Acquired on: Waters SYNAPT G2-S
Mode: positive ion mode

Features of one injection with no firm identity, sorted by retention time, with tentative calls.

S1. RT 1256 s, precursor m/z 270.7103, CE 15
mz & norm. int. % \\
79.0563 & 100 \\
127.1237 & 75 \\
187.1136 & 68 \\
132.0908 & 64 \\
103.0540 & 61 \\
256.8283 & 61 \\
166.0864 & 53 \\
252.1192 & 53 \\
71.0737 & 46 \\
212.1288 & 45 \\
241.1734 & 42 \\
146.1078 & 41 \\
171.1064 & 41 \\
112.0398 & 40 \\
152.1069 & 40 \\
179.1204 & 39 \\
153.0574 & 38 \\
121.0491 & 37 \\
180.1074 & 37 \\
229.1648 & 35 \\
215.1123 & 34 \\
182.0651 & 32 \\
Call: Formula: undetermined. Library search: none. The spectrum may be mixed.

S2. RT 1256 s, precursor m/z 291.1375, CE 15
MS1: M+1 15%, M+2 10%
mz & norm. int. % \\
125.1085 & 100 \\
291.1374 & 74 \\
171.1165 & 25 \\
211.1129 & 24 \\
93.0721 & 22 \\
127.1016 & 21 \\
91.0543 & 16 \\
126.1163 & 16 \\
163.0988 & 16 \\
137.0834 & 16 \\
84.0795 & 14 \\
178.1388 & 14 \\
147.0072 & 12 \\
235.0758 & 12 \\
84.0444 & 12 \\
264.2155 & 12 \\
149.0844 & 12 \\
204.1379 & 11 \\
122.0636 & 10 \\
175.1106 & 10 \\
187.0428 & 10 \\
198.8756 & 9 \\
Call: Precursor loses C4H8 to 235.0758. Small ions: 125.1085 C7H13N2+, 84.0795 C5H10N+. Formula: undetermined. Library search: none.

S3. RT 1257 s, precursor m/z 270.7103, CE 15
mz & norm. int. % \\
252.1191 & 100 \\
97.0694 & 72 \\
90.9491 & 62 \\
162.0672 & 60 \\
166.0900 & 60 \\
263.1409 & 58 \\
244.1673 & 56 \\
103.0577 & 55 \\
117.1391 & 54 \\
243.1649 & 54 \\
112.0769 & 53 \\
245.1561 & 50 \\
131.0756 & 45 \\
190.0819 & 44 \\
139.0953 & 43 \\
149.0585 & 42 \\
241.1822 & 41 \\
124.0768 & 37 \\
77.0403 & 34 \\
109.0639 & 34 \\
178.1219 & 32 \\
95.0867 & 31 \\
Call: Formula: undetermined. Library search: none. The spectrum may be mixed.

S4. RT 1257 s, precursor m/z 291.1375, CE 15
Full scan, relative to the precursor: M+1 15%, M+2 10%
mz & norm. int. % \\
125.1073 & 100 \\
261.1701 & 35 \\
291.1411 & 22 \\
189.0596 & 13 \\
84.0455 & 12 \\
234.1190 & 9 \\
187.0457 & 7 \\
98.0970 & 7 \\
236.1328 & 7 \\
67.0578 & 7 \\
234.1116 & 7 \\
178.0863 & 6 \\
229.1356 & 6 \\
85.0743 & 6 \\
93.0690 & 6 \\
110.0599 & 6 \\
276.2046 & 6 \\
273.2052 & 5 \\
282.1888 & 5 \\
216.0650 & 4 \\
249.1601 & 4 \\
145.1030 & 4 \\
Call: Small ions: 125.1073 C7H13N2+, 98.0970 C6H12N+, 85.0743 C4H9N2+, 84.0455 C4H6NO+. Formula: undetermined. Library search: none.

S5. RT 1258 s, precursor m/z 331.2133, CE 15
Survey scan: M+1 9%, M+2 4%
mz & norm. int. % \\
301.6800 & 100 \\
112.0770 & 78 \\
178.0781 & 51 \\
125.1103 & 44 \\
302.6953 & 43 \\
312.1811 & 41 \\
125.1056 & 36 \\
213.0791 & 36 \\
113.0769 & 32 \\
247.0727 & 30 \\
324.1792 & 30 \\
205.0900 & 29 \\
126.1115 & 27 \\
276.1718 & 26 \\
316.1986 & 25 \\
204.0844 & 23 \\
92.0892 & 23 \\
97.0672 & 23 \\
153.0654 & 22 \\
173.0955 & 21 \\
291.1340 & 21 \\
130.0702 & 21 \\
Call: Small ions: 112.0770 C6H10NO+. Formula: undetermined. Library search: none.

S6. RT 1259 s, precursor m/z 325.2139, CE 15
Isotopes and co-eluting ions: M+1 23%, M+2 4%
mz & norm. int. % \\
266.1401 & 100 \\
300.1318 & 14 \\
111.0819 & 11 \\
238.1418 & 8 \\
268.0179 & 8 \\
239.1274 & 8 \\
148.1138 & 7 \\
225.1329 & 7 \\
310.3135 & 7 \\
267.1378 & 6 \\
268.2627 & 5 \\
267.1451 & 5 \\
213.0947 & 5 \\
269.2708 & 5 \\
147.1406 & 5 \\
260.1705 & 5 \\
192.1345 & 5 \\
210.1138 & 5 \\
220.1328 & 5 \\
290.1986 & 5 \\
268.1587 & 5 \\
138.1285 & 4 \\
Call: Precursor loses C3H9N to 266.1401. Small ions: 111.0819 C7H11O+. Formula: undetermined. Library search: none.

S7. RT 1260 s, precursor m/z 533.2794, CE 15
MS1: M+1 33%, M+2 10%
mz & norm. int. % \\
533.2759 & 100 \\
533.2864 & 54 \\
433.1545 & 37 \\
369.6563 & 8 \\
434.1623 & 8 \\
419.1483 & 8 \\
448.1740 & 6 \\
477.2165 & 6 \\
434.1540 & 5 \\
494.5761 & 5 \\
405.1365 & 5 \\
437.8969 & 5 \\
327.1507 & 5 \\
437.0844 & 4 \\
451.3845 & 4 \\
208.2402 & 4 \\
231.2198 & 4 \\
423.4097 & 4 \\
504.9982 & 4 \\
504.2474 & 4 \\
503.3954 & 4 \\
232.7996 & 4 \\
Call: C35H37N2O3+; most likely C35H36N2O3 as [M+H]+. No structure assigned.
Possible structures for C35H36N2O3 [M+H]+ (probability): 2-Anilino-3-methyl-6-(dibutylamino)fluoran, CCCCN(CCCC)c1ccc2c(c1)Oc1cc(C)c(Nc3ccccc3)cc1C21OC(=O)c2ccccc21 26% | CCCCCCN(CC)c1ccc2c(c1)Oc1cc(C)c(Nc3ccccc3)cc1C21OC(=O)c2ccccc21 10% | CCCCN(CCCC)c1ccc2c(c1)C1(OC(=O)c3ccccc31)c1cc(Nc3ccccc3)c(C)cc1O2 3% | CCCCN(CCCC)c1ccc2c(c1)Oc1cc(Nc3ccccc3)c(C)cc1C21OC(=O)c2ccccc21 3% | CCN(CCCC(C)C)c1ccc2c(c1)Oc1cc(C)c(Nc3ccccc3)cc1C21OC(=O)c2ccccc21 (in silico) 3% | not listed 55%
Peaks: m/z 327.1507 C22H19N2O+ | m/z 433.1545 C28H21N2O3+ | m/z 477.2165 C31H29N2O3+ loss of C4H8 | m/z 504.2474 C34H34NO3+ loss of CH3N | m/z 533.2759 precursor

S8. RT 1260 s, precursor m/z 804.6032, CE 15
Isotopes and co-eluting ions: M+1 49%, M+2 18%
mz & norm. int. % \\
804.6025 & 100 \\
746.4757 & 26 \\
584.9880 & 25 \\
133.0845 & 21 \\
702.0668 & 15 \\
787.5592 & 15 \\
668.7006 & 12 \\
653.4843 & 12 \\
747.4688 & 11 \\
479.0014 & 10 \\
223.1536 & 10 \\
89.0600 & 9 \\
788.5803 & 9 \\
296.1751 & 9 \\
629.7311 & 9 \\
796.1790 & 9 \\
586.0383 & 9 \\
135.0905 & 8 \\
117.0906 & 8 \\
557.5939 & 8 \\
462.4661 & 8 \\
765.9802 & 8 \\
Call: Small ions: 89.0600 C4H9O2+. Formula: undetermined. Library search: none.

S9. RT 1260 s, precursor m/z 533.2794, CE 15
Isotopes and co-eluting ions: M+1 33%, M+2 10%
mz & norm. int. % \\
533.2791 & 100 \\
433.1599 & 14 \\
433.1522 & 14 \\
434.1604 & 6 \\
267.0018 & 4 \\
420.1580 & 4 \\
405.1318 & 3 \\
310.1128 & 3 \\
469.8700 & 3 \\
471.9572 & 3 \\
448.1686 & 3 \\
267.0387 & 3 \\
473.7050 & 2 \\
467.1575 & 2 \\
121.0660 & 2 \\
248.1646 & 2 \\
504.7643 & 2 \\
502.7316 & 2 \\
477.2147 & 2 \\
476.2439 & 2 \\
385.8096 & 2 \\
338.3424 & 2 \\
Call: Tentative composition C35H37N2O3+. A better scan would help confirm this.

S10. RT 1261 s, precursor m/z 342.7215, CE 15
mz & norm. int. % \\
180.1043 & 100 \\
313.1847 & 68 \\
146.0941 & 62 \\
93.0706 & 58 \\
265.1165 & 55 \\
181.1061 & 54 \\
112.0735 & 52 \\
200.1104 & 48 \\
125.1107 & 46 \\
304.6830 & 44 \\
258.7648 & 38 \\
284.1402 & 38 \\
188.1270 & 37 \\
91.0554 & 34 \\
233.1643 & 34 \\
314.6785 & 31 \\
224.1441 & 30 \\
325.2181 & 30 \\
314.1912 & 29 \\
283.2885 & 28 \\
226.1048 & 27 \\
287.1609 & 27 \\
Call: Small ions: 93.0706 C7H9+. Formula: undetermined. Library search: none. The spectrum may be mixed.

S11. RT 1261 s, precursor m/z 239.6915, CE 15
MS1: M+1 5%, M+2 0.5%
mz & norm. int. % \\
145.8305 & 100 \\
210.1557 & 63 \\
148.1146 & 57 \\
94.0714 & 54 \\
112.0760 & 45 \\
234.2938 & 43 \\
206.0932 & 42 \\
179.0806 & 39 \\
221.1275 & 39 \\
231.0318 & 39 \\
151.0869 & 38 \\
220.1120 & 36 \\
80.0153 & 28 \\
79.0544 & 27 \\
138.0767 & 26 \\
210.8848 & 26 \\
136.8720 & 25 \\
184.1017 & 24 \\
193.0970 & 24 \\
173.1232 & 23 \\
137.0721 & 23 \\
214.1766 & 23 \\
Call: Formula: undetermined. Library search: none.

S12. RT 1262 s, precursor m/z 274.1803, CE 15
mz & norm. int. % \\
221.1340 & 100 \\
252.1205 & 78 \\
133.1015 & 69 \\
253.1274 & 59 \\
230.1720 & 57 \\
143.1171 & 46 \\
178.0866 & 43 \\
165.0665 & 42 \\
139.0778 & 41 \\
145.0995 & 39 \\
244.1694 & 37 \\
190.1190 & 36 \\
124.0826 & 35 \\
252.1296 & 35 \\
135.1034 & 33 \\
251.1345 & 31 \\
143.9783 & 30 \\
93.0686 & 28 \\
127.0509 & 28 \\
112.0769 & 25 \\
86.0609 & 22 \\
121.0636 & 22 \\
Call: Precursor loses CH2O to 244.1694. Small ions: 112.0769 C6H10NO+, 86.0609 C4H8NO+. Formula: undetermined. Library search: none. The spectrum may be mixed.

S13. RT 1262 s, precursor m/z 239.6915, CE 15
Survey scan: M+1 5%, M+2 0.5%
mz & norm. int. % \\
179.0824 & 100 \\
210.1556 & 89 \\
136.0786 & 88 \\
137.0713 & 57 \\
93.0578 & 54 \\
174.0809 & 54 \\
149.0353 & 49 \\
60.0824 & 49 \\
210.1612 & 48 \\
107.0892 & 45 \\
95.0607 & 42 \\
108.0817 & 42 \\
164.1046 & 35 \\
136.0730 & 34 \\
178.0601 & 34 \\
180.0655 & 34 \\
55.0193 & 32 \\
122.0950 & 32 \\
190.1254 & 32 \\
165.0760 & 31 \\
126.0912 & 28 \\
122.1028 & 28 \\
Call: Formula: undetermined. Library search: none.

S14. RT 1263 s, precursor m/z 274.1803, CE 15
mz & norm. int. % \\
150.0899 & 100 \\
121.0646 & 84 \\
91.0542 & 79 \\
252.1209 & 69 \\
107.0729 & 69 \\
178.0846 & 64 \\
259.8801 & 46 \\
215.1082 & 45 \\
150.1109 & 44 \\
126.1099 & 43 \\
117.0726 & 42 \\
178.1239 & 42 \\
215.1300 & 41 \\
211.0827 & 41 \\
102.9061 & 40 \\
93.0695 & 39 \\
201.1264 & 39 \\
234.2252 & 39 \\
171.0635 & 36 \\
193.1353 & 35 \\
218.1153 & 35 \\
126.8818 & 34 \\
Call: Precursor loses C4H8 to 218.1153, C3H9N to 215.1082. Candidate ion formulas, none certain: C17H24NO2+ 0.40. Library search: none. The spectrum may be mixed.

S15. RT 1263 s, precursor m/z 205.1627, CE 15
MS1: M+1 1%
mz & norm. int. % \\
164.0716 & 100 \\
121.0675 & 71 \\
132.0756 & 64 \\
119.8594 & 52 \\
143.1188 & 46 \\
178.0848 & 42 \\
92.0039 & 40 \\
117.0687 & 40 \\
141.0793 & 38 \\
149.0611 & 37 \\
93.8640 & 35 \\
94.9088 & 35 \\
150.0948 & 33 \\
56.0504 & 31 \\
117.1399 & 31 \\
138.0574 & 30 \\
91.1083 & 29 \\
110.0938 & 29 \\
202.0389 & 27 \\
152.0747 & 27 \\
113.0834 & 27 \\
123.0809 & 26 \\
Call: Formula: undetermined. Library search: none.

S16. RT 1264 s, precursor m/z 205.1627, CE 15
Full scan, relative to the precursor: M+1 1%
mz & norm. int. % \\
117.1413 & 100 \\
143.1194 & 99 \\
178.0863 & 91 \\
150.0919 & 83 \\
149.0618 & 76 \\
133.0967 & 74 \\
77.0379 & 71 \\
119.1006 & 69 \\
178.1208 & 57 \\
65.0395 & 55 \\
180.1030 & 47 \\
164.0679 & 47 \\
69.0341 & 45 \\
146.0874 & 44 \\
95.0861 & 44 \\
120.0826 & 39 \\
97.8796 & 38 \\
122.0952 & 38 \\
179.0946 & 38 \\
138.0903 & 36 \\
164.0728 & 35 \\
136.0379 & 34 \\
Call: Precursor loses C3H9N to 146.0874. Formula: undetermined. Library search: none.

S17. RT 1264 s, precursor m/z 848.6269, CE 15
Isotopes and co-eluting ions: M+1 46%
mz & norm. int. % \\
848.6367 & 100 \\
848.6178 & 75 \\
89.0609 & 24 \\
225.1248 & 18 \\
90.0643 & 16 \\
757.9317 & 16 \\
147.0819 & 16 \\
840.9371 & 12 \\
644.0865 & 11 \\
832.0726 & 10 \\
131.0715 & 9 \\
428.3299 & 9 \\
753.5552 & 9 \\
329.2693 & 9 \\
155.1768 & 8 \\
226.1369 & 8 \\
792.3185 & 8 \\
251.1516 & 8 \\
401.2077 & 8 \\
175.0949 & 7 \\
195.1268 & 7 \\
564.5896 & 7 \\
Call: Small ions: 89.0609 C4H9O2+. Formula: undetermined. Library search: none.

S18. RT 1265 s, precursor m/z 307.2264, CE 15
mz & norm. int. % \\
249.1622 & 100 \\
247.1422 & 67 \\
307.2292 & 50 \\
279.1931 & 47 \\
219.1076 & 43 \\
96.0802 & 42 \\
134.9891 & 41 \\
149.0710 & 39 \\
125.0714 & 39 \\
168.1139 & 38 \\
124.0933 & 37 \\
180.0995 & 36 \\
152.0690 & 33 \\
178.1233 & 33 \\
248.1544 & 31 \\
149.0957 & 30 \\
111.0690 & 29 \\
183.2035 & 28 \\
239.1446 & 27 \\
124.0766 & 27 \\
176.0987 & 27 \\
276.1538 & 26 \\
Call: Precursor loses C2H4 to 279.1931, C3H9N to 248.1544. Formula: undetermined. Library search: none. The spectrum may be mixed.

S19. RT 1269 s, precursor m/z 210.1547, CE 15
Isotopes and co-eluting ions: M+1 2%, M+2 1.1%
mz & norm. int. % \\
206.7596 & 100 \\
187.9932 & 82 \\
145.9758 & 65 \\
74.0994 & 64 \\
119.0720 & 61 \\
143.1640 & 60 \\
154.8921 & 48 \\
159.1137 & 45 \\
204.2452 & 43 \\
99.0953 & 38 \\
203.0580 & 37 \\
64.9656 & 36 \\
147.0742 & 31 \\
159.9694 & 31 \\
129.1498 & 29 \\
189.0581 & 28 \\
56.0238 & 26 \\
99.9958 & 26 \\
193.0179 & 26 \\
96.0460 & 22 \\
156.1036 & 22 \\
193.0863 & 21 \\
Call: Formula: undetermined. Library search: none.

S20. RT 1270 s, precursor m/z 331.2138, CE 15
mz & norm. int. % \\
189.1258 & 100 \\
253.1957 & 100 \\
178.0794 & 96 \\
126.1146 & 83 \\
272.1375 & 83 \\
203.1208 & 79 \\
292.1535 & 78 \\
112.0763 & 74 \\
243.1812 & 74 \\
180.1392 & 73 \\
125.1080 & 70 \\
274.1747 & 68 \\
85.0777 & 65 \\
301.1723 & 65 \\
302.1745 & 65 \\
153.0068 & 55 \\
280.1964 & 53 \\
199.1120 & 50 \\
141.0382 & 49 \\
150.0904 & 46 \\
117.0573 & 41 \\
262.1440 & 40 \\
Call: Precursor loses C3H9N to 272.1375. Small ions: 125.1080 C7H13N2+. Formula: undetermined. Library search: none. The spectrum may be mixed.

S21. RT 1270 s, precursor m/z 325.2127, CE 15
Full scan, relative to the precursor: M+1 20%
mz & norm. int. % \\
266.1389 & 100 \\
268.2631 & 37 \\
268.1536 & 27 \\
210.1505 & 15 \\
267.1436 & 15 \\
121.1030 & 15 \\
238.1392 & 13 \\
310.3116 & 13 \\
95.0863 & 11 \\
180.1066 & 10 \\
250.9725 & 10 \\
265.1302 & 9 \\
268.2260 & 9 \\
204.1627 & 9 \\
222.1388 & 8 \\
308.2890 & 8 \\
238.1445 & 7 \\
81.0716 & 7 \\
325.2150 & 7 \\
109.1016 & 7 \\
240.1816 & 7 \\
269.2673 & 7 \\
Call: Precursor loses C3H9N to 266.1389. Small ions: 109.1016 C8H13+, 95.0863 C7H11+. Formula: undetermined. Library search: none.

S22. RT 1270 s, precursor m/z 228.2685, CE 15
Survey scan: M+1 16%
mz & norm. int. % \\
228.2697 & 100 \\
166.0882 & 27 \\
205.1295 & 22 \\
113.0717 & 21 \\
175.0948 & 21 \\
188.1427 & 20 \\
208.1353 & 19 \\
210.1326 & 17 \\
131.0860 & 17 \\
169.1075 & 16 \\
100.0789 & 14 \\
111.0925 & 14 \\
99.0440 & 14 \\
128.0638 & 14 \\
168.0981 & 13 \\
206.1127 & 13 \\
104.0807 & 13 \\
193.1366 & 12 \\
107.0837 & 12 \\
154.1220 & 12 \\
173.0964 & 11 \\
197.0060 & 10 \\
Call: Formula: undetermined. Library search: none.
